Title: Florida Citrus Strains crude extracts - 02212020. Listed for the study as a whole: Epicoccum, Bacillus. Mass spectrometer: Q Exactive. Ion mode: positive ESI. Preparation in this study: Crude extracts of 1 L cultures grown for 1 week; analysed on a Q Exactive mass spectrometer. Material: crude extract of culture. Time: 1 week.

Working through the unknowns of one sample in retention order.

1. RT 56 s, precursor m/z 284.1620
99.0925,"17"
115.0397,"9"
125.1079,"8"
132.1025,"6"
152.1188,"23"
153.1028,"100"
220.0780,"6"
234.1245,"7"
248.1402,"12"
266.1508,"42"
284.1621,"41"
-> Mass differences fit H2O to 266.1508, 2 H2O to 248.1402, C5H8O4 to 152.1188. Formula candidates: C13H22N3O4+ 0.87. The first would be C13H21N3O4 as [M+H]+. If C13H22N3O4+: peaks explained: 266.1508 C13H20N3O3+, 248.1402 C13H18N3O2+, 234.1245 C12H16N3O2+, 153.1028 C8H13N2O+, 152.1188 C8H14N3+, 132.1025 C6H14NO2+, 125.1079 C7H13N2+, 115.0397 C5H7O3+, 99.0925 C5H11N2+.

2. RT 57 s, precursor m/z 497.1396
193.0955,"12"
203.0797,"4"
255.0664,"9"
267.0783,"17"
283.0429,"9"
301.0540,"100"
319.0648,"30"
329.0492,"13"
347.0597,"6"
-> Formula candidates: C25H25N2O7S+ 0.58; C19H26N2NaO12+ 0.24. The first would be C25H24N2O7S as [M+H]+. If C25H25N2O7S+: assigned ions: 347.0597 C17H15O6S+, 329.0492 C17H13O5S+, 319.0648 C16H15O5S+, 301.0540 C16H13O4S+, 283.0429 C16H11O3S+.

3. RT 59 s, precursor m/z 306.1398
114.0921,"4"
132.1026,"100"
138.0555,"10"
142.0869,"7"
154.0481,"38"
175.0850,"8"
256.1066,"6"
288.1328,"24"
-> Unknown.

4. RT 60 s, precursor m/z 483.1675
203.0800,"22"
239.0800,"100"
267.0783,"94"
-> Unassigned.

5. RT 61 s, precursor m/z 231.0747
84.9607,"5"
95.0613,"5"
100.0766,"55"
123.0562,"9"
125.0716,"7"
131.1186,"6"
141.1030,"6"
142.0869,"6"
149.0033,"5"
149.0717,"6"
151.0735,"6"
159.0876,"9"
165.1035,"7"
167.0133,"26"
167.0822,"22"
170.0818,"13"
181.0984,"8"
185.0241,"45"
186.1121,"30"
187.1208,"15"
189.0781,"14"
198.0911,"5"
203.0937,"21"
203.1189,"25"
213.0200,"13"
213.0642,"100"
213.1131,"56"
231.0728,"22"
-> Best ion formula, uncertain: C10H12N2NaO3+.

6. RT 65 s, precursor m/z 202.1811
85.0657,"2" [C5H9O+ loss of C6H15NO]
86.0973,"4" [C5H12N+ loss of C6H12O2]
88.0402,"3" [C3H6NO2+ loss of C8H18]
100.0765,"8" [C5H10NO+ loss of C6H14O]
102.0922,"39" [C5H12NO+ loss of C6H12O]
123.1176,"2" [C9H15+ loss of C2H9NO2]
146.1182,"2" [C7H16NO2+ loss of C4H8]
157.0767,"14"
157.1341,"3"
174.1032,"3"
185.0717,"8"
202.1810,"100" [C11H24NO2+ (precursor)]
-> C11H24NO2+; most likely C11H23NO2 as [M+H]+. No structure assigned. Estimated probability 0.77.
Possible structures for C11H23NO2 [M+H]+ (probability): 4-Hydroxy-1-(2-hydroxyethyl)-2,2,6,6-tetramethylpiperidine, CC1(C)CC(O)CC(C)(C)N1CCO 0.42; not listed 0.58

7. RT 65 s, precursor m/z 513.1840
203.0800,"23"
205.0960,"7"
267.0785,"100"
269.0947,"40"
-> Formula candidates: C28H30N2NaO4S+ 0.18.

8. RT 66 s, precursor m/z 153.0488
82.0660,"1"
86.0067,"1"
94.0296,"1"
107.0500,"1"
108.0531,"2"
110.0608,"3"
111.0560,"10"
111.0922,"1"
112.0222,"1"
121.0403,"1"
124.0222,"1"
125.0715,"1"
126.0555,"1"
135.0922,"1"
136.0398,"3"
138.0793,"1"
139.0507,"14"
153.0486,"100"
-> Not annotated.

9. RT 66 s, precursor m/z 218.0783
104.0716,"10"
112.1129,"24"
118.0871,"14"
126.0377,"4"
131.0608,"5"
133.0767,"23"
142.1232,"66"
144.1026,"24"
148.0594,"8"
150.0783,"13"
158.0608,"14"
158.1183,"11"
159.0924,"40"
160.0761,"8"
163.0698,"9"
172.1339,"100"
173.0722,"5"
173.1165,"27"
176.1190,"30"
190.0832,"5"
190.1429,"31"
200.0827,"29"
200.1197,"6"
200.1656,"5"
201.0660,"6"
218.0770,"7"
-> Fragments with one fitting formula: 150.0783 C6H8N5+, 118.0871 C5H12NO2+, 104.0716 C4H10NO2+.

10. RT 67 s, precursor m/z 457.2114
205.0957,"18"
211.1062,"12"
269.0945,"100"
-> Formula candidates: C26H30N2NaO4+ 0.22.

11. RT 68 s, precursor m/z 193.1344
107.0499,"33" [C7H7O+ loss of C4H10N2]
134.0373,"3"
135.0922,"4" [C8H11N2+ loss of C3H6O]
152.0712,"32"
165.1029,"3" [C9H13N2O+ loss of C2H4]
175.0871,"7"
193.1344,"100" [C11H17N2O+ (precursor)]
-> C11H17N2O+; most likely C11H16N2O as [M+H]+. No structure assigned. Estimated probability 0.71.

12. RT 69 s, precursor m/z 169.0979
96.0816,"2" [C6H10N+ loss of C2H3NO2]
98.0609,"14" [C5H8NO+ loss of C3H5NO]
107.0499,"1" [C7H7O+ loss of CH6N2O]
109.0767,"1" [C6H9N2+ loss of C2H4O2]
113.1081,"1" [C6H13N2+ loss of C2O2]
121.0766,"1" [C7H9N2+ loss of CH4O2]
124.0763,"1" [C7H10NO+ loss of CH3NO]
125.0716,"1" [C6H9N2O+ loss of C2H4O]
125.1078,"1" [C7H13N2+ loss of CO2]
127.0508,"1" [C5H7N2O2+ loss of C3H6]
133.0766,"1" [C8H9N2+ loss of 2 H2O]
137.1079,"2"
141.1028,"6" [C7H13N2O+ loss of CO]
151.0872,"9" [C8H11N2O+ loss of H2O]
151.1235,"19"
152.0712,"3" [C8H10NO2+ loss of NH3]
169.0977,"100" [C8H13N2O2+ (precursor)]
-> The ion is C8H13N2O2+. Estimated probability 0.98.

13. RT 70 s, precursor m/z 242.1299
84.0817,"4" [C5H10N+ loss of C9H6N2O]
86.0973,"6"
96.0816,"5" [C6H10N+ loss of C8H6N2O]
129.1028,"2"
141.1028,"4"
153.1028,"3" [C8H13N2O+ loss of C6H3N]
173.1291,"3"
183.1138,"3"
197.1081,"40" [C13H13N2+ loss of CH3NO]
197.1656,"4"
201.1241,"17"
214.1346,"7" [C13H16N3+ loss of CO]
225.1031,"11" [C14H13N2O+ loss of NH3]
225.1605,"19"
242.1296,"100" [C14H16N3O+ (precursor)]
-> Best ion formula, uncertain: C14H16N3O+. Estimated probability 0.79.

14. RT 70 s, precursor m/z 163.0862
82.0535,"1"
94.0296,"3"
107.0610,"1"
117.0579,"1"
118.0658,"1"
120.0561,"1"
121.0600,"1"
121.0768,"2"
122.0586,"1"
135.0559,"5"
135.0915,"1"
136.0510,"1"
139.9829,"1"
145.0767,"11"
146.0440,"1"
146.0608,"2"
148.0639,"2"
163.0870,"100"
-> Mass differences fit NH3 to 146.0608, H2O to 145.0767, C2H4 to 135.0559. Fragments with one fitting formula: 145.0767 C9H9N2+, 121.0768 C7H9N2+, 120.0561 C6H6N3+, 118.0658 C8H8N+, 107.0610 C6H7N2+, 94.0296 C5H4NO+.

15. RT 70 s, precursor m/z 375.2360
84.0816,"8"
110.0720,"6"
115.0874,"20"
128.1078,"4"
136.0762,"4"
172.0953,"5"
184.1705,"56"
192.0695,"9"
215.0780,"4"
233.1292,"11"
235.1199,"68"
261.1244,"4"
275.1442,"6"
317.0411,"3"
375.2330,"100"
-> Fragments with one fitting formula: 136.0762 C8H10NO+, 128.1078 C7H14NO+, 115.0874 C5H11N2O+, 110.0720 C5H8N3+, 84.0816 C5H10N+.

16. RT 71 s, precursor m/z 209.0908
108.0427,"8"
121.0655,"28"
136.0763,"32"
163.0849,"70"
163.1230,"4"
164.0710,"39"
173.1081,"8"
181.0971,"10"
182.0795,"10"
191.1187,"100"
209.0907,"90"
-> Mass differences fit CO to 181.0971, CH2O2 to 163.0849. Fragments with one fitting formula: 136.0763 C8H10NO+, 121.0655 C8H9O+. Possible markers: 136.0763 (tyrosine immonium).

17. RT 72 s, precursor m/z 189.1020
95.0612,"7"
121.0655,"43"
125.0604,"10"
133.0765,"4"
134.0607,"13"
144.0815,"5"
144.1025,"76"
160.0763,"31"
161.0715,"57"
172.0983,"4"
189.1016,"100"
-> Mass differences fit C2H4 to 161.0715. Fragments with one fitting formula: 172.0983 C8H14NO3+, 144.1025 C7H14NO2+, 144.0815 C10H10N+, 121.0655 C8H9O+, 95.0612 C5H7N2+.

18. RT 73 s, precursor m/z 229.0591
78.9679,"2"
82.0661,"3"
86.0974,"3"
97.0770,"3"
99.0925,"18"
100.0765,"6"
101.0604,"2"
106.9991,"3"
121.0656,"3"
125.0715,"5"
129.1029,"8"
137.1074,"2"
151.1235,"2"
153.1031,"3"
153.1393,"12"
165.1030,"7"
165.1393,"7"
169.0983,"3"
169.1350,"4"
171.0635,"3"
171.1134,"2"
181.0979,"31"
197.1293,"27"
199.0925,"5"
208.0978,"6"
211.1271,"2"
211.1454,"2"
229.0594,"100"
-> Fragments with one fitting formula: 125.0715 C6H9N2O+, 121.0656 C8H9O+, 82.0661 C5H8N+.

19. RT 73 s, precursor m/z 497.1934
84.9606,"9"
202.0726,"7" [C8H12NO5+]
203.0813,"5"
245.0811,"30" [C14H13O4+]
251.0716,"6" [C16H11O3+]
257.0809,"21"
263.0930,"15" [C14H15O5+]
267.0789,"19"
269.0818,"15" [C16H13O4+]
273.0772,"16" [C15H13O5+]
275.0923,"91" [C15H15O5+]
278.0909,"23" [C13H14N2O5+•]
285.0769,"50" [C16H13O5+]
287.0921,"9" [C16H15O5+]
291.0859,"9"
293.1024,"13" [C15H17O6+]
297.0768,"30" [C17H13O5+]
303.0874,"100" [C16H15O6+ loss of C10H14N2O2]
303.1210,"7" [C12H19N2O7+ loss of C14H10O]
315.0889,"20" [C17H15O6+ loss of C9H14N2O2]
321.0977,"7" [C16H17O7+ loss of C10H12N2O]
357.2075,"4"
403.1648,"5"
421.1774,"36" [C24H25N2O5+ loss of C2H4O3]
433.1770,"11" [C25H25N2O5+ loss of CH2O2 + H2O]
439.1860,"6"
451.1902,"24" [C25H27N2O6+ loss of CH2O2]
-> Best ion formula, uncertain: C26H29N2O8+. Estimated probability 0.81.
